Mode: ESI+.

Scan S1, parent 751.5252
148.9969 Th / 100 C2H7NaO4P+;
167.0075 Th / 11 C2H9NaO5P+;
603.5347 Th / 26 C39H71O4+ loss of C2H6NaO4P;
604.5384 Th / 9;
623.4995 Th / 10;
625.5169 Th / 53;
626.5192 Th / 21;
629.5516 Th / 9;
749.5085 Th / 15;
751.5241 Th / 69 C41H77NaO8P+ (precursor)
Interpretation: C41H77NaO8P+; most likely C41H77O8P as [M+Na]+. No structure assigned. Class: Glycerophospholipids. It comes off at 9.7 min.
Ranked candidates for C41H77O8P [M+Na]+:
- CCCCCCCCC=CCCCCCCCC(=O)OCC(COP(=O)(O)OCC)OC(=O)CCCCCCCC=CCCCCCCCC: 0.30
- CCCCCCCCC=CCCCCCCCC(=O)OCC(COP(=O)(OC)OC)OC(=O)CCCCCCCC=CCCCCCCCC: 0.07
- not listed: 0.63

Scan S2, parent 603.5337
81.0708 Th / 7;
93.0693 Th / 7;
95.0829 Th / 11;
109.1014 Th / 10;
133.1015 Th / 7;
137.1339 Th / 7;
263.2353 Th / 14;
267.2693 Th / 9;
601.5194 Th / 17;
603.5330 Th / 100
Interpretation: Tentative composition C39H71O4+. It comes off at 9.8 min.

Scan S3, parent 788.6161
184.0730 Th / 49 C5H15NO4P+;
298.2740 Th / 11 C18H36NO2+;
337.1672 Th / 7;
601.5146 Th / 14;
602.5306 Th / 8;
603.5364 Th / 59;
604.5385 Th / 28;
662.6073 Th / 100 C42H80NO4+ loss of C2H7O4P;
663.6112 Th / 50;
664.6119 Th / 11
Interpretation: A weak lead: PC 36:1, C44H86NO8P, [M+H]+. It comes off at 9.9 min.

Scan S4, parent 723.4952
148.9968 Th / 55 C2H7NaO4P+;
337.2730 Th / 10 C21H37O3+;
575.5037 Th / 14 C37H67O4+ loss of C2H6NaO4P;
595.4689 Th / 19;
597.4876 Th / 100;
598.4897 Th / 38;
599.4986 Th / 22 C37H68NaO4+ loss of C2H5O4P;
601.5178 Th / 26 C37H70NaO4+ loss of C2H3O4P;
721.4797 Th / 12;
723.4930 Th / 33 C39H73NaO8P+ (precursor)
Interpretation: Tentative composition C39H73NaO8P+. Another ion of the same compound would help confirm this. It comes off at 9.9 min.

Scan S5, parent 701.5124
183.0413 Th / 13 C5H12O5P+;
313.2744 Th / 13 C19H37O3+;
573.4871 Th / 31 C37H65O4+ loss of C2H9O4P;
574.4924 Th / 13;
575.5036 Th / 100 C37H67O4+ loss of C2H7O4P;
576.5070 Th / 43;
577.5168 Th / 31 C37H69O4+ loss of C2H5O4P;
578.5231 Th / 10;
698.4495 Th / 19;
698.9519 Th / 16
Interpretation: [M+H]+ of C39H73O8P; a weak lead is 1-palmitoyl-2-linoleoyl-glycero-3-phosphoethanol, CCCCCC=CCC=CCCCCCCCC(=O)OC(COC(=O)CCCCCCCCCCCCCCC)COP(=O)(O)OCC or something close to it. Class: Glycerophospholipids. It comes off at 10.0 min.
Ranked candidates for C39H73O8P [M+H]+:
- 1-palmitoyl-2-linoleoyl-glycero-3-phosphoethanol, CCCCCC=CCC=CCCCCCCCC(=O)OC(COC(=O)CCCCCCCCCCCCCCC)COP(=O)(O)OCC: 0.54
- CCCCCC=CCC=CCCCCCCCC(=O)OCC(COP(=O)(O)OCC)OC(=O)CCCCCCCCCCCCCCC: 0.13
- CCCCCC=CCC=CCCCCCCCC(=O)OC(COC(=O)C(C)CCCCCCCCCCCCC)COP(=O)(O)OCC: 0.03
- not listed: 0.30

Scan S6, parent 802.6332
184.0729 Th / 17 C5H15NO4P+;
280.2624 Th / 9 C18H34NO+;
298.2780 Th / 11;
615.5333 Th / 8;
673.5917 Th / 9;
676.6236 Th / 100 C43H82NO4+ loss of C2H7O4P;
677.6281 Th / 54;
678.6244 Th / 12;
799.4844 Th / 7;
799.5900 Th / 7
Interpretation: A weak lead: PC 37:1, C45H88NO8P, [M+H]+. It comes off at 10.0 min.

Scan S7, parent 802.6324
184.0746 Th / 16 C12H10NO+;
280.2668 Th / 7;
298.2736 Th / 6 C18H36NO2+;
615.5359 Th / 6;
676.6233 Th / 100 C43H82NO4+ loss of C2H7O4P;
677.6253 Th / 46;
678.6331 Th / 11;
799.4847 Th / 7;
799.5284 Th / 6;
799.6035 Th / 11
Interpretation: A weak lead: PC 37:1, C45H88NO8P, [M+H]+. It comes off at 10.1 min.

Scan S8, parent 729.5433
183.0413 Th / 9 C5H12O5P+;
263.2375 Th / 6 C18H31O+;
337.2749 Th / 6 C21H37O3+;
341.3044 Th / 8 C21H41O3+;
601.5196 Th / 22 C39H69O4+ loss of C2H9O4P;
602.5243 Th / 9;
603.5349 Th / 100 C39H71O4+ loss of C2H7O4P;
604.5388 Th / 42;
605.5406 Th / 9;
727.4709 Th / 6
Interpretation: [M+H]+ of C41H77O8P; a weak lead is CCCCCC=CCC=CCCCCCCCC(=O)OC(COC(=O)CCCCCCCCCCCCCCCCC)COP(=O)(O)OCC or something close to it. It comes off at 10.1 min.
Ranked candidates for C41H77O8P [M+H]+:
- CCCCCC=CCC=CCCCCCCCC(=O)OC(COC(=O)CCCCCCCCCCCCCCCCC)COP(=O)(O)OCC: 0.64
- not listed: 0.36

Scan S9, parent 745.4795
148.9973 Th / 100 C2H7NaO4P+;
597.4852 Th / 18;
601.5161 Th / 15;
603.5342 Th / 49 C39H71O4+ loss of C2NaO4P;
617.4520 Th / 14;
619.4669 Th / 47;
620.4741 Th / 20;
623.5018 Th / 18 C39H68NaO4+ loss of C2H3O4P;
743.4603 Th / 15;
745.4773 Th / 62 C41H71NaO8P+ (precursor)
Interpretation: C41H71NaO8P+; most likely C41H71O8P as [M+Na]+. No structure assigned. Class: Glycerophospholipids. It comes off at 10.1 min.
Ranked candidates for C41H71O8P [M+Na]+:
- CCC=CCC=CCC=CCCCCCCCC(=O)OC(COC(=O)CCCCCCCC=CCC=CCCCCC)COP(=O)(O)OCC: 0.30
- not listed: 0.70

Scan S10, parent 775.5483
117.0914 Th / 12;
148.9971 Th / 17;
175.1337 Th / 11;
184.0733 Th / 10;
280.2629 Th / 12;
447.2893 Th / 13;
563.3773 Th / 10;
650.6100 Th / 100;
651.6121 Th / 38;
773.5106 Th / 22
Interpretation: Composition C42H80O10P+; not identified further. A better scan would help confirm this. Some main peaks are unassigned, so the spectrum may be mixed. It comes off at 10.1 min.

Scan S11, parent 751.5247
148.9972 Th / 100 C2H7NaO4P+;
603.5348 Th / 30 C39H71O4+ loss of C2H6NaO4P;
604.5406 Th / 11;
623.5024 Th / 30;
624.5039 Th / 13;
625.5173 Th / 58;
626.5212 Th / 22;
629.5521 Th / 16;
749.5115 Th / 23;
751.5240 Th / 87 C41H77NaO8P+ (precursor)
Interpretation: C41H77NaO8P+; most likely C41H77O8P as [M+Na]+. No structure assigned. Class: Glycerophospholipids. It comes off at 10.2 min.
Ranked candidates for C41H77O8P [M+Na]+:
- CCCCCCCCC=CCCCCCCCC(=O)OCC(COP(=O)(O)OCC)OC(=O)CCCCCCCC=CCCCCCCCC: 0.30
- CCCCCCCCC=CCCCCCCCC(=O)OCC(COP(=O)(OC)OC)OC(=O)CCCCCCCC=CCCCCCCCC: 0.07
- not listed: 0.63

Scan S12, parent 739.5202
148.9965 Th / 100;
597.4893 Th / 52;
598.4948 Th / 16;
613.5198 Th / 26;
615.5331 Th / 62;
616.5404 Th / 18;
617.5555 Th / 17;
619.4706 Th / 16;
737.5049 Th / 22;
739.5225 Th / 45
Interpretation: Unassigned. It comes off at 10.2 min.

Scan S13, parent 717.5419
95.0852 Th / 15 C7H11+;
148.9955 Th / 42;
183.0415 Th / 18 C5H12O5P+;
573.4811 Th / 15;
575.5025 Th / 52 C37H67O4+ loss of C3H11O4P;
576.5078 Th / 21;
589.5167 Th / 26 C38H69O4+ loss of C2H9O4P;
591.5350 Th / 100 C38H71O4+ loss of C2H7O4P;
592.5396 Th / 42;
595.4707 Th / 55
Interpretation: A weak lead: PA 37:1, C40H77O8P, [M+H]+. It comes off at 10.3 min.

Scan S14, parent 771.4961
148.9968 Th / 77 C2H7NaO4P+;
298.2744 Th / 14;
465.2375 Th / 22 C23H39NaO6P+;
623.5120 Th / 15;
629.5511 Th / 47 C41H73O4+ loss of C2NaO4P;
645.4843 Th / 74;
646.4854 Th / 23;
650.6085 Th / 100;
651.5251 Th / 20;
771.4968 Th / 78 C43H73NaO8P+ (precursor)
Interpretation: C43H73NaO8P+; most likely C43H73O8P as [M+Na]+. No structure assigned. It comes off at 10.4 min.
Ranked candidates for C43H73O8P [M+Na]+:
- CCC=CCC=CCC=CCCCCCCCCCC(=O)OC(COC(=O)CCCCCCCC=CCC=CCC=CCC)COP(=O)(O)OCC: 0.30
- CCC=CCC=CCC=CCC=CCCCCCCCCC(=O)OC(COC(=O)CCCCCCCC=CCC=CCCC)COP(=O)(O)OCC: 0.06
- CCC=CCC=CCC=CCCCCCCCCCC(=O)OCC(COP(=O)(O)OCC)OC(=O)CCCCCCCC=CCC=CCC=CCC (in silico): 0.05
- not listed: 0.59

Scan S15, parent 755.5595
148.9967 Th / 15;
183.0418 Th / 9 C5H12O5P+;
261.2195 Th / 8;
335.2584 Th / 7 C21H35O3+;
369.3366 Th / 10 C23H45O3+;
626.5215 Th / 13;
629.5504 Th / 100 C41H73O4+ loss of C2H7O4P;
630.5536 Th / 44;
631.5563 Th / 10;
752.5284 Th / 16
Interpretation: C43H80O8P+; most likely C43H79O8P as [M+H]+. No structure assigned. Class: Glycerophospholipids. A better scan would help confirm this. It comes off at 10.4 min.
Ranked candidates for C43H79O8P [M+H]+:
- CCC=CCC=CCC=CCCCCCCCC(=O)OC(COC(=O)CCCCCCCCCCCCCCCCCCC)COP(=O)(O)OCC: 0.30
- CCCCCC=CCC=CCC=CCCCCC(=O)OCC(COP(=O)(O)OCC)OC(=O)CCCCCCCCCCCCCCCCCCC (in silico): 0.04
- not listed: 0.66

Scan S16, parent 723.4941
148.9966 Th / 99 C2H7NaO4P+;
575.5026 Th / 19;
595.4742 Th / 35;
596.4770 Th / 18;
597.4868 Th / 100;
598.4886 Th / 45;
599.4995 Th / 28 C37H68NaO4+ loss of C2H5O4P;
601.5196 Th / 40;
721.4767 Th / 21;
723.4923 Th / 65 C39H73NaO8P+ (precursor)
Interpretation: [M+Na]+ of C39H73O8P; a weak lead is CCCCCC=CCC=CCCCCCCCC(=O)OCC(COP(=O)(O)OCC)OC(=O)CCCCCCCCCCCCCCC or something close to it. Class: Glycerophospholipids. Another ion of the same compound would help confirm this. It comes off at 10.5 min.

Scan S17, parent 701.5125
183.0421 Th / 14 C5H12O5P+;
239.2374 Th / 10 C16H31O+;
264.2696 Th / 20;
313.2747 Th / 13 C19H37O3+;
573.4868 Th / 35 C37H65O4+ loss of C2H9O4P;
574.4922 Th / 12;
575.5034 Th / 100 C37H67O4+ loss of C2H7O4P;
576.5067 Th / 45;
577.5170 Th / 25 C37H69O4+ loss of C2H5O4P;
578.5226 Th / 8
Interpretation: [M+H]+ of C39H73O8P; a weak lead is 1-palmitoyl-2-linoleoyl-glycero-3-phosphoethanol, CCCCCC=CCC=CCCCCCCCC(=O)OC(COC(=O)CCCCCCCCCCCCCCC)COP(=O)(O)OCC or something close to it. Class: Glycerophospholipids. It comes off at 10.5 min.
Ranked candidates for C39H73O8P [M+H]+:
- 1-palmitoyl-2-linoleoyl-glycero-3-phosphoethanol, CCCCCC=CCC=CCCCCCCCC(=O)OC(COC(=O)CCCCCCCCCCCCCCC)COP(=O)(O)OCC: 0.54
- CCCCCC=CCC=CCCCCCCCC(=O)OCC(COP(=O)(O)OCC)OC(=O)CCCCCCCCCCCCCCC: 0.13
- CCCCCC=CCC=CCCCCCCCC(=O)OC(COC(=O)C(C)CCCCCCCCCCCCC)COP(=O)(O)OCC: 0.03
- not listed: 0.30

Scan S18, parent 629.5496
95.0854 Th / 8 C7H11+;
109.1015 Th / 8 C8H13+;
121.0986 Th / 6;
135.1168 Th / 13 C10H15+;
147.1159 Th / 7 C11H15+;
149.1332 Th / 7 C11H17+;
161.1333 Th / 7 C12H17+;
261.2134 Th / 6;
627.4880 Th / 5;
629.5498 Th / 100 C41H73O4+ (precursor)
Interpretation: Tentative composition C41H73O4+. It comes off at 10.6 min.

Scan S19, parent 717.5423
148.9971 Th / 36;
183.0410 Th / 20 C5H12O5P+;
573.4899 Th / 27 C37H65O4+ loss of C3H13O4P;
575.5029 Th / 28 C37H67O4+ loss of C3H11O4P;
589.5186 Th / 15 C38H69O4+ loss of C2H9O4P;
591.5353 Th / 100 C38H71O4+ loss of C2H7O4P;
592.5372 Th / 50;
595.4709 Th / 38;
596.4752 Th / 11;
597.4886 Th / 11 C39H65O4+ loss of CH13O4P
Interpretation: A weak lead: PA 37:1, C40H77O8P, [M+H]+. It comes off at 10.6 min.

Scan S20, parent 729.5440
183.0418 Th / 13 C5H12O5P+;
263.2347 Th / 8;
337.2711 Th / 8;
341.3051 Th / 11 C21H41O3+;
600.5067 Th / 9;
601.5190 Th / 45 C39H69O4+ loss of C2H9O4P;
602.5216 Th / 22;
603.5348 Th / 100 C39H71O4+ loss of C2H7O4P;
604.5380 Th / 54;
605.5417 Th / 10
Interpretation: [M+H]+ of C41H77O8P; a weak lead is CCCCCC=CCC=CCCCCCCCC(=O)OC(COC(=O)CCCCCCCCCCCCCCCCC)COP(=O)(O)OCC or something close to it. It comes off at 10.6 min.
Ranked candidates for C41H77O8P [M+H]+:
- CCCCCC=CCC=CCCCCCCCC(=O)OC(COC(=O)CCCCCCCCCCCCCCCCC)COP(=O)(O)OCC: 0.63
- not listed: 0.37

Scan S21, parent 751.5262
148.9973 Th / 28 C2H7NaO4P+;
183.0423 Th / 8;
261.2221 Th / 9 C18H29O+;
369.3380 Th / 10;
623.5012 Th / 14;
625.5162 Th / 11;
629.5497 Th / 100 C39H74NaO4+ loss of C2H3O4P;
630.5546 Th / 27;
749.5088 Th / 11;
751.5253 Th / 21 C41H77NaO8P+ (precursor)
Interpretation: [M+Na]+ of C41H77O8P; a weak lead is CCCCCC=CCC=CCCCCCCCC(=O)OC(COC(=O)CCCCCCCCCCCCCCCCC)COP(=O)(O)OCC or something close to it. It comes off at 10.7 min.
Ranked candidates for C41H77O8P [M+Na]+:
- CCCCCC=CCC=CCCCCCCCC(=O)OC(COC(=O)CCCCCCCCCCCCCCCCC)COP(=O)(O)OCC: 0.64
- not listed: 0.36

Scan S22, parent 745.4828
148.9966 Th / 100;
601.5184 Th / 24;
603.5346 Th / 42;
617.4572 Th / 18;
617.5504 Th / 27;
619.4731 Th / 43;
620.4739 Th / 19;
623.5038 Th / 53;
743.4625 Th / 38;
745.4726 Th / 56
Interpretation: Tentative composition C41H71NaO8P+. It comes off at 10.7 min.

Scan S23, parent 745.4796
148.9970 Th / 100 C2H7NaO4P+;
597.4897 Th / 16 C39H65O4+ loss of C2H6NaO4P;
601.5206 Th / 21 C39H69O4+ loss of C2H2NaO4P;
603.5350 Th / 22 C39H71O4+ loss of C2NaO4P;
617.5520 Th / 19;
619.4695 Th / 38;
620.4786 Th / 16;
623.5030 Th / 39 C39H68NaO4+ loss of C2H3O4P;
743.4595 Th / 26;
745.4769 Th / 65 C41H71NaO8P+ (precursor)
Interpretation: Tentative composition C41H71NaO8P+. It comes off at 10.7 min.
Ranked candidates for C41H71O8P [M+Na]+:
- CCC=CCC=CCC=CCCCCCCCC(=O)OC(COC(=O)CCCCCCCC=CCC=CCCCCC)COP(=O)(O)OCC: 0.30
- CCC=CCC=CCC=CCCCCCCCCCC(=O)OC(COC(=O)CCCCCCCC=CCC=CCCC)COP(=O)(O)OCC: 0.05
- not listed: 0.65

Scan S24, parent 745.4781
148.9969 Th / 100 C2H7NaO4P+;
465.2387 Th / 15;
601.5214 Th / 31 C39H69O4+ loss of C2H2NaO4P;
603.5323 Th / 25 C39H71O4+ loss of C2NaO4P;
617.5535 Th / 21;
619.4728 Th / 30;
621.4835 Th / 18 C39H66NaO4+ loss of C2H5O4P;
623.4994 Th / 39 C39H68NaO4+ loss of C2H3O4P;
743.4649 Th / 22;
745.4767 Th / 58 C41H71NaO8P+ (precursor)
Interpretation: Tentative composition C41H71NaO8P+. It comes off at 10.8 min.
Ranked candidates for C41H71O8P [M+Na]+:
- CCC=CCC=CCC=CCCCCCCCC(=O)OC(COC(=O)CCCCCCCC=CCC=CCCCCC)COP(=O)(O)OCC: 0.30
- CCC=CCC=CCC=CCCCCCCCCCC(=O)OC(COC(=O)CCCCCCCC=CCC=CCCC)COP(=O)(O)OCC: 0.05
- not listed: 0.65

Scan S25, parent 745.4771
148.9977 Th / 100 C2H7NaO4P+;
601.5187 Th / 22;
603.5327 Th / 21 C39H71O4+ loss of C2NaO4P;
617.4529 Th / 14;
617.5481 Th / 31;
619.4727 Th / 29;
620.4695 Th / 17;
623.5057 Th / 37;
743.4641 Th / 25;
745.4772 Th / 57 C41H71NaO8P+ (precursor)
Interpretation: Tentative composition C41H71NaO8P+. It comes off at 10.8 min.
Ranked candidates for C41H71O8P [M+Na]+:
- CCC=CCC=CCC=CCCCCCCCC(=O)OC(COC(=O)CCCCCCCC=CCC=CCCCCC)COP(=O)(O)OCC: 0.30
- CCC=CCC=CCC=CCCCCCCCCCC(=O)OC(COC(=O)CCCCCCCC=CCC=CCCC)COP(=O)(O)OCC: 0.05
- not listed: 0.65

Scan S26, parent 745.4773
148.9971 Th / 100 C2H7NaO4P+;
601.5208 Th / 23 C39H69O4+ loss of C2H2NaO4P;
603.5297 Th / 14;
617.4557 Th / 14;
617.5444 Th / 16;
619.4683 Th / 23;
621.4875 Th / 13 C39H66NaO4+ loss of C2H5O4P;
623.4996 Th / 21 C39H68NaO4+ loss of C2H3O4P;
743.4615 Th / 20;
745.4769 Th / 32 C41H71NaO8P+ (precursor)
Interpretation: Tentative composition C41H71NaO8P+. It comes off at 10.9 min.
Ranked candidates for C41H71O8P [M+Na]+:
- CCC=CCC=CCC=CCCCCCCCC(=O)OC(COC(=O)CCCCCCCC=CCC=CCCCCC)COP(=O)(O)OCC: 0.30
- CCC=CCC=CCC=CCCCCCCCCCC(=O)OC(COC(=O)CCCCCCCC=CCC=CCCC)COP(=O)(O)OCC: 0.05
- not listed: 0.65

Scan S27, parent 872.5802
124.0872 Th / 3;
200.1205 Th / 3;
417.2355 Th / 3;
475.2874 Th / 4 C34H37NO+•;
591.3578 Th / 3 C36H49NO6+•;
629.5526 Th / 7;
630.5482 Th / 3;
649.4132 Th / 3;
707.4514 Th / 3;
872.5779 Th / 100 C50H83NO9P+ (precursor)
Interpretation: Tentative composition C50H83NO9P+. A better scan would help confirm this. It comes off at 10.9 min.

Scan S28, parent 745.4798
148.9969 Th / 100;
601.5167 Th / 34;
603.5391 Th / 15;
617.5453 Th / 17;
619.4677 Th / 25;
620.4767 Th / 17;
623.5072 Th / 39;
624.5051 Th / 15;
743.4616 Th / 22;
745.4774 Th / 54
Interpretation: Tentative composition C41H71NaO8P+. It comes off at 10.9 min.

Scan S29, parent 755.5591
135.1180 Th / 4;
183.0420 Th / 8 C5H12O5P+;
261.2213 Th / 10 C18H29O+;
317.2492 Th / 4;
335.2603 Th / 6;
369.3369 Th / 13 C23H45O3+;
629.5506 Th / 100 C41H73O4+ loss of C2H7O4P;
630.5558 Th / 50;
631.5580 Th / 11;
752.5290 Th / 4
Interpretation: C43H80O8P+; most likely C43H79O8P as [M+H]+. No structure assigned. Class: Glycerophospholipids. It comes off at 11.0 min.
Ranked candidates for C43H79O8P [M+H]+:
- CCC=CCC=CCC=CCCCCCCCC(=O)OC(COC(=O)CCCCCCCCCCCCCCCCCCC)COP(=O)(O)OCC: 0.30
- CCCCCCC=CCC=CCCCCCCCCCC(=O)OC(COC(=O)CCCCCCCC=CCCCCCCC)COP(=O)(O)OCC: 0.04
- not listed: 0.66

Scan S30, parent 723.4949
148.9969 Th / 100 C2H7NaO4P+;
264.2699 Th / 19;
575.5024 Th / 22;
595.4714 Th / 49;
597.4867 Th / 84;
598.4924 Th / 31;
599.5005 Th / 36 C37H68NaO4+ loss of C2H5O4P;
601.5187 Th / 66 C37H70NaO4+ loss of C2H3O4P;
721.4752 Th / 34;
723.4945 Th / 54 C39H73NaO8P+ (precursor)
Interpretation: Tentative composition C39H73NaO8P+. Another ion of the same compound would help confirm this. It comes off at 11.0 min.

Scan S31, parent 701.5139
183.0424 Th / 10 C5H12O5P+;
239.2352 Th / 8;
263.2360 Th / 7 C18H31O+;
313.2747 Th / 17 C19H37O3+;
573.4897 Th / 47 C37H65O4+ loss of C2H9O4P;
574.4934 Th / 21;
575.5027 Th / 100 C37H67O4+ loss of C2H7O4P;
576.5054 Th / 44;
577.5144 Th / 23;
698.9531 Th / 8
Interpretation: [M+H]+ of C39H73O8P; a weak lead is 1-palmitoyl-2-linoleoyl-glycero-3-phosphoethanol, CCCCCC=CCC=CCCCCCCCC(=O)OC(COC(=O)CCCCCCCCCCCCCCC)COP(=O)(O)OCC or something close to it. Class: Glycerophospholipids. It comes off at 11.1 min.
Ranked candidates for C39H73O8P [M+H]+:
- 1-palmitoyl-2-linoleoyl-glycero-3-phosphoethanol, CCCCCC=CCC=CCCCCCCCC(=O)OC(COC(=O)CCCCCCCCCCCCCCC)COP(=O)(O)OCC: 0.54
- CCCCCC=CCC=CCCCCCCCC(=O)OCC(COP(=O)(O)OCC)OC(=O)CCCCCCCCCCCCCCC: 0.13
- CCCCCC=CCC=CCCCCCCCC(=O)OC(COC(=O)C(C)CCCCCCCCCCCCC)COP(=O)(O)OCC: 0.03
- not listed: 0.30

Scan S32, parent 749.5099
148.9974 Th / 100 C2H7NaO4P+;
601.5184 Th / 22;
603.5306 Th / 16 C37H72NaO4+ loss of C4H3O4P;
623.5009 Th / 45;
624.5089 Th / 18;
625.5153 Th / 29 C39H70NaO4+ loss of C2H5O4P;
626.5213 Th / 10;
629.5479 Th / 26 C39H74NaO4+ loss of C2HO4P;
747.4925 Th / 16;
749.5094 Th / 58 C41H75NaO8P+ (precursor)
Interpretation: C41H75NaO8P+; most likely C41H75O8P as [M+Na]+. No structure assigned. Class: Glycerophospholipids. It comes off at 11.1 min.
Ranked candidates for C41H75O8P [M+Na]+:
- CCCCCC=CCC=CCCCCCCCC(=O)OC(COC(=O)CCCCCCCC=CCCCCCCCC)COP(=O)(O)OCC: 0.30
- CCC=CCC=CCC=CCCCCCCCCCC(=O)OC(COC(=O)CCCCCCCCCCCCCCC)COP(=O)(O)OCC: 0.08
- CCCC=CCC=CCCCCCCCC(=O)OC(COC(=O)CCCCCCCCCC=CCCCCCCCC)COP(=O)(O)OCC: 0.04
- not listed: 0.58

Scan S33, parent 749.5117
148.9971 Th / 100 C2H7NaO4P+;
601.5208 Th / 13 C39H69O4+ loss of C2H6NaO4P;
602.5223 Th / 10;
603.5330 Th / 17;
623.5018 Th / 38;
624.5045 Th / 17;
625.5165 Th / 31 C39H70NaO4+ loss of C2H5O4P;
629.5499 Th / 25 C39H74NaO4+ loss of C2HO4P;
747.4932 Th / 13;
749.5079 Th / 57 C41H75NaO8P+ (precursor)
Interpretation: C41H75NaO8P+; most likely C41H75O8P as [M+Na]+. No structure assigned. Class: Glycerophospholipids. It comes off at 11.1 min.
Ranked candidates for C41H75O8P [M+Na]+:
- CCCCCC=CCC=CCCCCCCCC(=O)OC(COC(=O)CCCCCCCC=CCCCCCCCC)COP(=O)(O)OCC: 0.30
- CCC=CCC=CCC=CCCCCCCCCCC(=O)OC(COC(=O)CCCCCCCCCCCCCCC)COP(=O)(O)OCC: 0.08
- CCCC=CCC=CCCCCCCCC(=O)OC(COC(=O)CCCCCCCCCC=CCCCCCCCC)COP(=O)(O)OCC: 0.04
- not listed: 0.58

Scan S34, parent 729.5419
183.0412 Th / 15 C5H12O5P+;
261.2213 Th / 14 C18H29O+;
341.3081 Th / 14;
600.5099 Th / 11 C39H68O4+•;
601.5188 Th / 100 C39H69O4+ loss of C2H9O4P;
602.5210 Th / 47;
603.5328 Th / 74 C39H71O4+ loss of C2H7O4P;
604.5361 Th / 29;
727.4683 Th / 13;
727.9672 Th / 10
Interpretation: [M+H]+ of C41H77O8P; a weak lead is CCCCCC=CCC=CCCCCCCCC(=O)OC(COC(=O)CCCCCCCCCCCCCCCCC)COP(=O)(O)OCC or something close to it. It comes off at 11.1 min.
Ranked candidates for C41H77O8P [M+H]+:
- CCCCCC=CCC=CCCCCCCCC(=O)OC(COC(=O)CCCCCCCCCCCCCCCCC)COP(=O)(O)OCC: 0.62
- not listed: 0.38

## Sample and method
Source given for the study: food metagenome
Acquired on: maXis
Extract: ethanol-water (19:1)
Material: Meat_sticks_baby_food_NS_as_to_type_of_meat
Method: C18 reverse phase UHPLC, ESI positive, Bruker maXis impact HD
Setting: solid material, frozen
Title: GFOP - Food - Beverage - Data set 1
Tags: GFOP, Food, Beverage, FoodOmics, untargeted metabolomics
